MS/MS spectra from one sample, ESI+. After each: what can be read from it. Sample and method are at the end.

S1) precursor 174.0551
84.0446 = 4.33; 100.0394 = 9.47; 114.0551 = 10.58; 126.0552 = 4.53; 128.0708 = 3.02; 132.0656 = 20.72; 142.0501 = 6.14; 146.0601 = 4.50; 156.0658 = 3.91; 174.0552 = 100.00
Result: Unassigned. tR 1.0 min.

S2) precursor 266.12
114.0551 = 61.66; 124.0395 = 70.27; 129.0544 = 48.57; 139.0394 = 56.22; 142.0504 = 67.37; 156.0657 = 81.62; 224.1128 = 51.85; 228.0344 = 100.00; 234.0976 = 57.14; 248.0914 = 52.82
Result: Small ions: 124.0395 C6H6NO2+, 114.0551 C5H8NO2+. tR 1.1 min.

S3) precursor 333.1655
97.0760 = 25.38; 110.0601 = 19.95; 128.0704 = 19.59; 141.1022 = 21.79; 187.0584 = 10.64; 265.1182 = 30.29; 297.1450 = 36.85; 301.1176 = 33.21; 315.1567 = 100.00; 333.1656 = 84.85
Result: Small ions: 141.1022 C7H13N2O+, 128.0704 C6H10NO2+, 110.0601 C6H8NO+, 97.0760 C5H9N2+. tR 1.0 min.

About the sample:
Source given for the study: environmental samples
MS platform: Q Exactive
Preparation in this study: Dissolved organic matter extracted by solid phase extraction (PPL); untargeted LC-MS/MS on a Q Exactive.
Run details: extract: solid phase extraction PPL; setting: coral reef incubation experiment; material: coral reef dissolved organic matter (PPL extract)
Title: Coral reef DOM - REACTOME Hawaii 2017
Tags: Coral, Incubation, Marine DOM
Accession: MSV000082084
